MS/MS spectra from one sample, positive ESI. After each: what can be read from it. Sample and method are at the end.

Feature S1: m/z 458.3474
57.071, 0.155 (C4H9+)
71.086, 0.509 (C5H11+)
85.102, 0.295 (C6H13+)
87.045, 0.040
89.060, 0.993
91.055, 0.042 (C7H7+)
93.071, 0.111 (C7H9+)
119.049, 0.034
121.065, 0.846 (C8H9O+)
122.069, 0.039
133.086, 0.506
135.081, 0.036
147.081, 0.127 (C10H11O+)
163.112, 0.036
165.091, 0.412 (C10H13O2+)
166.095, 0.033
177.113, 0.089
209.118, 0.150 (C12H17O3+)
227.128, 0.044 (C12H19O4+)
247.206, 0.165 (C17H27O+)
271.155, 0.032
291.233, 0.153
315.181, 1.000 (C16H27O6+)
316.184, 0.100
335.259, 0.038
441.322, 0.950 (C25H45O6+ (loss of NH3))
442.325, 0.205
458.350, 0.097 (C25H48NO6+ precursor)
Annotation: [M+NH4]+ of C25H44O6; a weak lead is CCCCCCCCCc1ccc(OCCOCCOCCOCCOCCO)cc1 or something close to it. Likely class: Benzene and substituted derivatives. (p = 0.51). Observed at 205 s.
Ranked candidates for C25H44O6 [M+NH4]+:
  CCCCCCC(C)(C)c1ccc(OCCOCCOCCOCCOCCO)cc1, p=0.28
  CCCCCCCCCc1ccc(OCCOCCOCCOCCOCCO)cc1, p=0.14
  none of these, p=0.58

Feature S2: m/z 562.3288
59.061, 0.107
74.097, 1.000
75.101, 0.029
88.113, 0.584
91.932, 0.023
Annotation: Small ions: 88.113 C5H14N+, 74.097 C4H12N+, 59.061 C2H7N2+. Formula: undetermined. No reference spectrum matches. Observed at 206 s.

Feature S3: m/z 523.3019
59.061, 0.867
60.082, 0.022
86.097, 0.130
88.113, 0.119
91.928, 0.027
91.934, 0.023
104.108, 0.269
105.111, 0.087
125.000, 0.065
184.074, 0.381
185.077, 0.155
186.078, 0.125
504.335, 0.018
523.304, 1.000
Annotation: Small ions: 104.108 C5H14NO+, 88.113 C5H14N+, 86.097 C5H12N+, 59.061 C2H7N2+. Tentative formulas, best first: C27H43N2O8+ (71% of fragment height). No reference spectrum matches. Observed at 206 s.

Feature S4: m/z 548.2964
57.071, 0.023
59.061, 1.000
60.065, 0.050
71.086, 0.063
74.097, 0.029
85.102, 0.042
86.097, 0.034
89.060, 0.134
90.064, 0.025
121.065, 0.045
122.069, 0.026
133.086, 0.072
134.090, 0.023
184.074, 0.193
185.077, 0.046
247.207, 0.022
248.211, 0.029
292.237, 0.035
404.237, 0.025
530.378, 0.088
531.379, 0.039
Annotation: Small ions: 89.060 C4H9O2+, 71.086 C5H11+, 59.061 C2H7N2+. Formula: undetermined. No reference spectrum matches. Observed at 207 s.

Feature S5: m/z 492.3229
57.071, 0.130 (C4H9+)
59.061, 0.540
85.029, 0.053
88.113, 0.080
89.060, 0.044
102.128, 0.057
133.087, 0.029
149.024, 0.034
251.047, 0.813 (C12H12O4P+)
252.049, 0.057
307.110, 0.593 (C16H20O4P+)
308.114, 0.082
315.129, 0.031
321.028, 0.065
363.172, 1.000 (C20H28O4P+)
364.176, 0.125
377.092, 0.086
419.235, 0.392 (C24H36O4P+ (loss of C4H11N))
420.240, 0.087
433.156, 0.029
475.298, 0.498 (C28H44O4P+ (loss of NH3))
476.301, 0.119
Annotation: Ion C28H47NO4P+, likely [M+NH4]+ of C28H43O4P; structure open. Likely class: Organic phosphoric acids and derivatives. (p = 0.86). Observed at 207 s.
Ranked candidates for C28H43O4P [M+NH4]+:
  bis(2,4-ditert-butylphenyl) hydrogen phosphate, CC(C)(C)c1ccc(OP(=O)(O)Oc2ccc(C(C)(C)C)cc2C(C)(C)C)c(C(C)(C)C)c1, p=0.50
  bis(3,5-ditert-butylphenyl) hydrogen phosphate, CC(C)(C)c1cc(OP(=O)(O)Oc2cc(C(C)(C)C)cc(C(C)(C)C)c2)cc(C(C)(C)C)c1, p=0.04
  bis(2,6-ditert-butylphenyl) hydrogen phosphate, CC(C)(C)c1cccc(C(C)(C)C)c1OP(=O)(O)Oc1c(C(C)(C)C)cccc1C(C)(C)C, p=0.04
  bis(2,3-ditert-butylphenyl) hydrogen phosphate, CC(C)(C)c1cccc(OP(=O)(O)Oc2cccc(C(C)(C)C)c2C(C)(C)C)c1C(C)(C)C, p=0.04
  none of these, p=0.38

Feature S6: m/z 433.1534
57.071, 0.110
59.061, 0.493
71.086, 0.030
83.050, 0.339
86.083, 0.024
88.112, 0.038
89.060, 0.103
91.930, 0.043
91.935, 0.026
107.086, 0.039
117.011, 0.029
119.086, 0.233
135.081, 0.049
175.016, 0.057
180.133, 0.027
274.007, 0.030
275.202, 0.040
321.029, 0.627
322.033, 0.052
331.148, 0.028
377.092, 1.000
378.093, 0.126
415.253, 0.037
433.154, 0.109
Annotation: Precursor loses C4H8 to 377.092. Small ions: 119.086 C9H11+, 89.060 C4H9O2+, 59.061 C2H7N2+, 57.071 C4H9+. Formula: undetermined. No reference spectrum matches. Observed at 208 s.

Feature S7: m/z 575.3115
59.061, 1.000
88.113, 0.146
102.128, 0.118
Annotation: Ion formula C30H49NaO7P+; adduct and structure open. This ion alone may not settle the call. Some main peaks are unassigned, so the spectrum may be mixed. Observed at 210 s.

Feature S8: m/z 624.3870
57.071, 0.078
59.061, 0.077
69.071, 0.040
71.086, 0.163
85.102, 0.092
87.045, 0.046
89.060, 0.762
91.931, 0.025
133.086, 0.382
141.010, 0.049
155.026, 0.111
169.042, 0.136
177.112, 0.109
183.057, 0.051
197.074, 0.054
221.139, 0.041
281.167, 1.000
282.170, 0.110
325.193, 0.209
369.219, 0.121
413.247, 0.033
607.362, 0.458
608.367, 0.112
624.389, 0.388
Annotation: Precursor loses NH3 to 607.362. Small ions: 89.060 C4H9O2+, 85.102 C6H13+, 71.086 C5H11+, 59.061 C2H7N2+, 57.071 C4H9+. Formula: undetermined. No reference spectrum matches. Observed at 211 s.

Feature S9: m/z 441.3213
57.071, 0.297 (C4H9+)
59.061, 0.172
71.086, 0.620 (C5H11+)
85.102, 0.381 (C6H13+)
87.045, 0.070 (C4H7O2+)
88.113, 0.115
89.060, 1.000
91.055, 0.062 (C7H7+)
91.932, 0.044
93.071, 0.142 (C7H9+)
101.061, 0.070 (C5H9O2+)
111.045, 0.070 (C6H7O2+)
119.086, 0.029
121.065, 0.840 (C8H9O+)
122.069, 0.030
133.086, 0.599
134.090, 0.029
147.081, 0.136 (C10H11O+)
165.091, 0.424 (C10H13O2+)
177.112, 0.082
209.117, 0.120 (C12H17O3+)
247.206, 0.139 (C17H27O+)
271.154, 0.228 (C14H23O5+)
291.232, 0.146 (C19H31O2+)
315.181, 0.988 (C16H27O6+)
316.183, 0.111
397.294, 0.122 (C23H41O5+ (loss of C2H4O))
441.322, 0.184 (C25H45O6+ precursor)
Annotation: [M+H]+ of C25H44O6; a weak lead is CCCCCCC(C)(C)c1ccc(OCCOCCOCCOCCOCCO)cc1 or something close to it. Likely class: Benzene and substituted derivatives. (p = 0.51). Observed at 211 s.
Ranked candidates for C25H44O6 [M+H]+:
  CCCCCCC(C)(C)c1ccc(OCCOCCOCCOCCOCCO)cc1, p=0.19
  CCCCCCCCCc1ccc(OCCOCCOCCOCCOCCO)cc1, p=0.13
  none of these, p=0.68

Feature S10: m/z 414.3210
57.071, 0.094 (C4H9+)
71.086, 0.378 (C5H11+)
85.102, 0.214 (C6H13+)
89.060, 0.465
91.055, 0.027
93.071, 0.087 (C7H9+)
119.086, 0.034
121.065, 0.615 (C8H9O+)
122.069, 0.034
133.086, 0.176
147.081, 0.041 (C10H11O+)
165.091, 0.288 (C10H13O2+)
166.095, 0.023
177.113, 0.044
183.102, 0.033
209.118, 0.058 (C12H17O3+)
227.128, 0.020
247.206, 0.039
271.154, 1.000 (C14H23O5+)
272.158, 0.125
291.232, 0.041
397.295, 0.363 (C23H41O5+ (loss of NH3))
398.299, 0.085
Annotation: Ion C23H44NO5+, likely [M+NH4]+ of C23H40O5; structure open. (p = 0.98). Observed at 211 s.
Ranked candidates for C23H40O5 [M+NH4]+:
  CCCCCCC(C)(C)c1ccc(OCCOCCOCCOCCO)cc1, p=0.30
  none of these, p=0.70

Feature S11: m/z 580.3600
57.071, 0.076 (C4H9+)
59.061, 0.056
71.086, 0.210 (C5H11+)
85.102, 0.114 (C6H13+)
87.045, 0.041 (C4H7O2+)
88.113, 0.039
89.060, 0.764
91.933, 0.030
119.086, 0.028
125.016, 0.028
133.086, 0.448
141.011, 0.041 (C7H6ClO+)
155.026, 0.120 (C8H8ClO+)
169.042, 0.088 (C9H10ClO+)
177.112, 0.120
183.057, 0.059 (C10H12ClO+)
197.074, 0.026
211.090, 0.028
221.139, 0.031
281.167, 1.000 (C17H26ClO+)
282.170, 0.113
325.193, 0.225
369.220, 0.135
563.336, 0.632 (C29H52ClO8+ (loss of NH3))
564.339, 0.138
580.363, 0.288 (C29H55ClNO8+ precursor)
Annotation: Best ion formula, uncertain: C29H55ClNO8+. (p = 0.64). Observed at 211 s.
Ranked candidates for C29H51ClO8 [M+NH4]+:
  CCCCCCCCCc1ccc(OCCOCCOCCOCCOCCOCCOCCO)c(Cl)c1 (in silico), p=0.18
  none of these, p=0.82

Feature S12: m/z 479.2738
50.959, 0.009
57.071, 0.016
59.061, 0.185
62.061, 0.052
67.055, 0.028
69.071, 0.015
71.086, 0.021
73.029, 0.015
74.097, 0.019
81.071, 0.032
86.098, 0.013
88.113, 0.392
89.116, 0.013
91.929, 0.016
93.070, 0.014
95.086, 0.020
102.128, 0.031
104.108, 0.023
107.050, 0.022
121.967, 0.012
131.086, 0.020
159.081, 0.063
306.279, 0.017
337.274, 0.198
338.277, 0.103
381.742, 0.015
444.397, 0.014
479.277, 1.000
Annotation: Small ions: 131.086 C10H11+, 104.108 C5H14NO+, 102.128 C6H16N+, 95.086 C7H11+, 88.113 C5H14N+, 81.071 C6H9+, 71.086 C5H11+, 67.055 C5H7+, 62.061 C2H8NO+, 59.061 C2H7N2+. Tentative formulas, best first: C25H39N2O7+ (90% of fragment height). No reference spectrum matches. Observed at 212 s.

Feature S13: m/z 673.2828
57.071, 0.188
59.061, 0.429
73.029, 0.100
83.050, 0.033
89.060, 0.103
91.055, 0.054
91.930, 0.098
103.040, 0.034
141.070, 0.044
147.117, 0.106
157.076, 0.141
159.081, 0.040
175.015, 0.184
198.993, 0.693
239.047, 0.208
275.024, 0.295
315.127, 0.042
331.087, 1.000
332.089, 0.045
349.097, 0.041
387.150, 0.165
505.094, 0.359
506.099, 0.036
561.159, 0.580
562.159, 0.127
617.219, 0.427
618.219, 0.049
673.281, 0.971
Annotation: Small ions: 157.076 C10H9N2+, 147.117 C11H15+, 91.055 C7H7+, 89.060 C4H9O2+, 73.029 C3H5O2+, 59.061 C2H7N2+, 57.071 C4H9+. Formula: undetermined. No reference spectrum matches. Observed at 212 s.

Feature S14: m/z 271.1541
57.071, 0.094 (C4H9+)
89.060, 0.387 (C4H9O2+)
91.055, 0.095 (C7H7+)
91.930, 0.068
93.071, 0.247 (C7H9+)
95.050, 0.096 (C6H7O+)
95.086, 0.021
103.055, 0.051 (C8H7+)
119.050, 0.023
121.065, 1.000 (C8H9O+)
122.068, 0.074
133.086, 0.127 (C6H13O3+)
147.117, 0.021
159.021, 0.387
165.091, 0.229 (C10H13O2+)
166.094, 0.024
209.118, 0.024
215.083, 0.151
271.155, 0.061 (C14H23O5+ precursor)
Annotation: Tentatively 2-[2-[2-(2-phenoxyethoxy)ethoxy]ethoxy]ethanol, OCCOCCOCCOCCOc1ccccc1 (C14H22O5, [M+H]+). Likely class: Phenol ethers. (p = 0.70). Observed at 213 s.
Ranked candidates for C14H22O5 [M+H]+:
  2-[2-[2-(2-phenoxyethoxy)ethoxy]ethoxy]ethanol, OCCOCCOCCOCCOc1ccccc1, p=0.70
  none of these, p=0.30

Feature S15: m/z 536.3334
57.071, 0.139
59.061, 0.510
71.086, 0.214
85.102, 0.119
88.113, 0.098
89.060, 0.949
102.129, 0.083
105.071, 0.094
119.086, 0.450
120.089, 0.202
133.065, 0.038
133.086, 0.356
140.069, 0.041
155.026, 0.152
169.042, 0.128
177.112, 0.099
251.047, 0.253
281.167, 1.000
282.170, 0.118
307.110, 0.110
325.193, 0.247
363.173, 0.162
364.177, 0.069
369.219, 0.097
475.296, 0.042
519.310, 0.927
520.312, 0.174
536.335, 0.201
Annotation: Precursor loses NH3 to 519.310. Small ions: 119.086 C9H11+, 105.071 C8H9+, 102.129 C6H16N+, 89.060 C4H9O2+, 88.113 C5H14N+, 85.102 C6H13+, 71.086 C5H11+, 59.061 C2H7N2+, 57.071 C4H9+. Formula: undetermined. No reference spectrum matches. Observed at 213 s.

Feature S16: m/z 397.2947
57.071, 0.186 (C4H9+)
59.061, 0.072
71.086, 0.549 (C5H11+)
85.102, 0.260 (C6H13+)
89.060, 0.604
91.055, 0.024
91.932, 0.062
93.071, 0.145 (C7H9+)
121.065, 0.804 (C8H9O+)
122.069, 0.040
133.086, 0.234
147.081, 0.059 (C10H11O+)
165.091, 0.380 (C10H13O2+)
177.112, 0.059
183.102, 0.021
209.118, 0.114 (C12H17O3+)
247.206, 0.038
271.124, 0.022
271.154, 1.000 (C14H23O5+)
272.158, 0.097
291.233, 0.023
397.294, 0.066 (C23H41O5+ precursor)
Annotation: [M+H]+ of C23H40O5; a weak lead is nonoxynol 4, CCCCCCCCCc1ccc(OCCOCCOCCOCCO)cc1 or something close to it. Likely class: Phenol ethers. (p = 0.51). Observed at 215 s.
Ranked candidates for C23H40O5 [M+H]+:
  CCCCCCC(C)(C)c1ccc(OCCOCCOCCOCCO)cc1, p=0.08
  nonoxynol 4, CCCCCCCCCc1ccc(OCCOCCOCCOCCO)cc1, p=0.07
  none of these, p=0.85

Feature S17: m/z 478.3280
57.071, 0.032 (C4H9+)
59.061, 0.061
69.071, 0.022
71.074, 0.055
71.086, 0.043 (C5H11+)
81.071, 0.029 (C6H9+)
83.086, 0.019
85.102, 0.025
86.097, 0.644 (C5H12N+)
87.100, 0.018
88.113, 0.143 (C5H14N+)
95.086, 0.041 (C7H11+)
98.985, 0.016
102.128, 0.036 (C6H16N+)
109.102, 0.028 (C8H13+)
125.000, 0.165 (C2H6O4P+)
137.000, 0.023
163.016, 0.217 (C5H8O4P+)
181.026, 0.037 (C5H10O5P+)
184.074, 0.062
283.264, 0.020
337.273, 0.064
419.257, 0.102 (C21H40O6P+ (loss of C3H9N))
478.330, 1.000 (C24H49NO6P+ precursor)
Annotation: Likely the lipid LPC 16:0 (C24H50NO7P, [M+H-H2O]+). (p = 0.80). Observed at 215 s.

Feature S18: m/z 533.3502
59.061, 1.000 (C2H7N2+)
88.113, 0.066 (C5H14N+)
91.930, 0.043
102.128, 0.112 (C6H16N+)
105.070, 0.121 (C8H9+)
119.049, 0.024
119.086, 0.656 (C9H11+)
133.065, 0.044 (C9H9O+)
184.073, 0.037
517.259, 0.076
Annotation: Best ion formula, uncertain: C30H50N2O4P+. This ion alone may not settle the call. (p = 0.66). Observed at 216 s.

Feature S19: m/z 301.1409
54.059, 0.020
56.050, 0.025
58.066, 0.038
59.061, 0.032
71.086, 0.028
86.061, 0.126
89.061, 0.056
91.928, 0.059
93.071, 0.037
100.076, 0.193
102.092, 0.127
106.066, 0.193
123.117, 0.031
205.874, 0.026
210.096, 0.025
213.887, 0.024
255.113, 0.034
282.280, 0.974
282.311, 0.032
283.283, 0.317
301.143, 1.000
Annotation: Small ions: 106.066 C7H8N+, 89.061 C4H9O2+, 86.061 C4H8NO+. Formula: undetermined. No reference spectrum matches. Observed at 217 s.

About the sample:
Organism: Homo sapiens
MS platform: Q-Exactive
Study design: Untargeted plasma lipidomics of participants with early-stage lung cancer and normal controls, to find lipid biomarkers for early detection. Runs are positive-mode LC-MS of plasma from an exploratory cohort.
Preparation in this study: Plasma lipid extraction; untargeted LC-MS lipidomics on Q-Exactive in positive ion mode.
Clinical group: early-stage lung cancer
Material: plasma
Method: positive mode LC-MS, Q-Exactive
Project: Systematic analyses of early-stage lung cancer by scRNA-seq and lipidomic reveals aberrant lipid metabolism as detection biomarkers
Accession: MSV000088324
